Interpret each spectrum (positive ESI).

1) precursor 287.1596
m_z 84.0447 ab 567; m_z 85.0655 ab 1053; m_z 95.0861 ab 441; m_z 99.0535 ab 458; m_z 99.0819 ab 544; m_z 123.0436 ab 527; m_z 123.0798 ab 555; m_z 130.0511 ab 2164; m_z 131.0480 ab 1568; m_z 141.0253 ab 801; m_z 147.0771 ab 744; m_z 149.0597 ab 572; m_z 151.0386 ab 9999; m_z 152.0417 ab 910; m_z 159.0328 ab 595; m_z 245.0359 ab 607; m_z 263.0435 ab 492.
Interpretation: Ion formula probably C13H23N2O5+. Another ion of the same compound would help confirm this. Confidence 0.64. RT 1.2 min.
Annotated peaks: 84.0447: C4H6NO+ | 85.0655: C5H9O+ | 95.0861: C7H11+ | 123.0436: C7H7O2+ | 123.0798: C8H11O+ | 147.0771: C5H11N2O3+ | 149.0597: C9H9O2+ | 151.0386: C8H7O3+

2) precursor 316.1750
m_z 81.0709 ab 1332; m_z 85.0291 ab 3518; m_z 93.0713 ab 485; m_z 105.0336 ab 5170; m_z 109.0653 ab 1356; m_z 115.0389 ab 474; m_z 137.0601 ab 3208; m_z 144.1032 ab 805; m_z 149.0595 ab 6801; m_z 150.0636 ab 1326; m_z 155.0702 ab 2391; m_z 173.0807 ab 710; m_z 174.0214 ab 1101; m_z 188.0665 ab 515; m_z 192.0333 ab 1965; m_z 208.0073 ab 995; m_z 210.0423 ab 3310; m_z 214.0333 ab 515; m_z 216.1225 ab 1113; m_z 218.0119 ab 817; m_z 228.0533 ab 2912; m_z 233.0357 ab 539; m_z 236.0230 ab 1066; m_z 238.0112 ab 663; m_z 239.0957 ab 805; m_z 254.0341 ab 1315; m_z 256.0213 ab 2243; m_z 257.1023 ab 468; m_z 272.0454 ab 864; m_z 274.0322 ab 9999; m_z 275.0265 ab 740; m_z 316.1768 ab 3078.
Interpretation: Composition C15H26NO6+; not identified further. A better scan would help confirm this. RT 1.5 min.

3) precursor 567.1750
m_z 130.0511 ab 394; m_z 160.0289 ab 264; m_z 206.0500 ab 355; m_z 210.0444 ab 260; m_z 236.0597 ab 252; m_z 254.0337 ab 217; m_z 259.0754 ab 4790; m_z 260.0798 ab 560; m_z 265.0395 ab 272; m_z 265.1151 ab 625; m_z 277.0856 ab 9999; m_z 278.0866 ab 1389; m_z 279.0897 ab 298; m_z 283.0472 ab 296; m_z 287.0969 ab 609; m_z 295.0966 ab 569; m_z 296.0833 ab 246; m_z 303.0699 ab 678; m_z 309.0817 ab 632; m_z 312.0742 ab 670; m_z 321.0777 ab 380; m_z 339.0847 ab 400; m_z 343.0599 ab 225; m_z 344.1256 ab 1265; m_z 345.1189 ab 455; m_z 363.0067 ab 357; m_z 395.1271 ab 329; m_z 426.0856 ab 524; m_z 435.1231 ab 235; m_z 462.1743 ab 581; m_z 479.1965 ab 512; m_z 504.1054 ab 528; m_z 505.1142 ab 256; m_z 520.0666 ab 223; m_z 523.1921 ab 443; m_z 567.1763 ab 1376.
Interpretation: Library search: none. Ranked ion formulas (unconfirmed): C24H31N4O10S+, score 0.08. RT 1.7 min.

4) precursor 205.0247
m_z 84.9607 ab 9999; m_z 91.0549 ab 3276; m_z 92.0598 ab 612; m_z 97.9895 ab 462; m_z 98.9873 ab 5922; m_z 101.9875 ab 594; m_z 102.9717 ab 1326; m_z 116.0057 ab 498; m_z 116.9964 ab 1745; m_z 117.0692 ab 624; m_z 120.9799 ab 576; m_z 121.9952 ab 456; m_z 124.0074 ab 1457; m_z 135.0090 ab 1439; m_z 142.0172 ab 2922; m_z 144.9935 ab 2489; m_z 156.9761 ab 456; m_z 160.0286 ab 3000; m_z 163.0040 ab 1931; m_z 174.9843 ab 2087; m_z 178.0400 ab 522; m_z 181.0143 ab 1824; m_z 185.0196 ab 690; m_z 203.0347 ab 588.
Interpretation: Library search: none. Formula: undetermined. RT 1.9 min.

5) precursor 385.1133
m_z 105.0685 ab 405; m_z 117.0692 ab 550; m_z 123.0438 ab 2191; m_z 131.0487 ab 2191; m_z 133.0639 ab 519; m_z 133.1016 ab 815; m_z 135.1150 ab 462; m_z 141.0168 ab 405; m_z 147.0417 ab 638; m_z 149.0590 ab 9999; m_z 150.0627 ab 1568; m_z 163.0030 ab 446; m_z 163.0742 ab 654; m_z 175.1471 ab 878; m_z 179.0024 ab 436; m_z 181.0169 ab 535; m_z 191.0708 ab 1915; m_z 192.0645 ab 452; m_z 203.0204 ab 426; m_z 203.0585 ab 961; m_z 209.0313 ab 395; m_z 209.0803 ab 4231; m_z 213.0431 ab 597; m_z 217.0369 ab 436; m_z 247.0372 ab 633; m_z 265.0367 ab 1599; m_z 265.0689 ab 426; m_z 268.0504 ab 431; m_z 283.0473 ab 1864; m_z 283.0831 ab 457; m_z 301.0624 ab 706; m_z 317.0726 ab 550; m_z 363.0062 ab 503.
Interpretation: Ion formula probably C17H21O10+. A better scan would help confirm this. Confidence 0.79. RT 2.3 min.
Annotated peaks: 117.0692: C9H9+ | 123.0438: C7H7O2+ | 131.0487: C9H7O+ | 133.0639: C9H9O+ | 133.1016: C10H13+ | 149.0590: C9H9O2+ | 191.0708: C11H11O3+ | 209.0803: C11H13O4+

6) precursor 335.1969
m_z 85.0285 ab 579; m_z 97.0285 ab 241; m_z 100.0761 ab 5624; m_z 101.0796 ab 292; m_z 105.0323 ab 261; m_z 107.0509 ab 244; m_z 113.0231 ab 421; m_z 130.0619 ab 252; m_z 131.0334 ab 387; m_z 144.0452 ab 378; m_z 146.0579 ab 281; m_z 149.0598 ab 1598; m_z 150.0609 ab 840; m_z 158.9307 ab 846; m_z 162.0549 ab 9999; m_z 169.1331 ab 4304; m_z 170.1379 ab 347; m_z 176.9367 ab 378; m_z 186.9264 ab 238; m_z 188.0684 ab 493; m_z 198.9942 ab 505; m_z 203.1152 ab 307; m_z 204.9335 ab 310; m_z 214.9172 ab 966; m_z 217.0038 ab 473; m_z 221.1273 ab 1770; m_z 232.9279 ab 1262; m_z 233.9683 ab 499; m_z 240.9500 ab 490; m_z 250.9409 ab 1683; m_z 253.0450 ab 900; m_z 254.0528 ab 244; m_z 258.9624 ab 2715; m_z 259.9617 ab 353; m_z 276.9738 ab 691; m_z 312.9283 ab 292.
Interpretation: Ion formula probably C18H27N2O4+. A better scan would help confirm this. Confidence 0.81. RT 2.3 min.
Annotated peaks: 85.0285: C4H5O2+ | 100.0761: C5H10NO+ | 113.0231: C5H5O3+ | 149.0598: C9H9O2+ | 162.0549: C9H8NO2+ | 169.1331: C9H17N2O+

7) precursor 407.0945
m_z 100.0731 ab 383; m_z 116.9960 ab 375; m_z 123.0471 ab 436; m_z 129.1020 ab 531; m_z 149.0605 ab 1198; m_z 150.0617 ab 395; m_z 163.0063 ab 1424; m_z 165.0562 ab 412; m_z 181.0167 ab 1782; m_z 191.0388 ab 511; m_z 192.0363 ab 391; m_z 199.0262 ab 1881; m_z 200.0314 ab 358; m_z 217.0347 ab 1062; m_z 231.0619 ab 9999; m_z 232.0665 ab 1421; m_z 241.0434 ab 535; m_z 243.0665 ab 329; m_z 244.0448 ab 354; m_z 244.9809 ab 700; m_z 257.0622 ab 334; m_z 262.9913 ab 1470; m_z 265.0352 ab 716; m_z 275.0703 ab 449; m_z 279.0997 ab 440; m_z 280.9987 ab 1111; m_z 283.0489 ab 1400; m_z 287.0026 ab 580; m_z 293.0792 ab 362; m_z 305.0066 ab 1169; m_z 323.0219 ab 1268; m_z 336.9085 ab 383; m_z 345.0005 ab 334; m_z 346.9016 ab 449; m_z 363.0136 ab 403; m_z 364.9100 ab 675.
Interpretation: Likely formula C17H20O10 ([M+Na]+, ion C17H20NaO10+). A better scan would help confirm this. Confidence 0.74. RT 2.4 min.
Annotated peaks: 149.0605: C9H9O2+ | 217.0347: C8H9O7+ | 231.0619: C11H12NaO4+ | 265.0352: C12H9O7+ | 287.0026: C10H7O10+

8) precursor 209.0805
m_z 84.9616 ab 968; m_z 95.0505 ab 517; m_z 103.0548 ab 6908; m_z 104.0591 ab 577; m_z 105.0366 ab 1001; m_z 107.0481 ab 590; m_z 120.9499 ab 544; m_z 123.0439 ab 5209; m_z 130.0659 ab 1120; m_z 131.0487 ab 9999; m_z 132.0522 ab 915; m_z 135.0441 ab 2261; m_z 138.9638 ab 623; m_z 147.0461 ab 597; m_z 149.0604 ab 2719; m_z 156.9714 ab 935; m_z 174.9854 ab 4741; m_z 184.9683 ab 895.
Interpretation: Composition C11H13O4+; not identified further. A better scan would help confirm this. Confidence 0.97. RT 2.4 min.
Annotated peaks: 103.0548: C8H7+ | 123.0439: C7H7O2+ (loss of C4H6O2) | 131.0487: C9H7O+ (loss of C2H6O3) | 135.0441: C8H7O2+ (loss of C3H6O2) | 149.0604: C9H9O2+ (loss of C2H4O2)

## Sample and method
Sample origin: Homo sapiens
Mass spectrometer: impact
Material: Urine
Method: C18 RP-UHPLC, positive mode, Bruker Maxis Impact
Clinical group: type 1 diabetes
Dataset: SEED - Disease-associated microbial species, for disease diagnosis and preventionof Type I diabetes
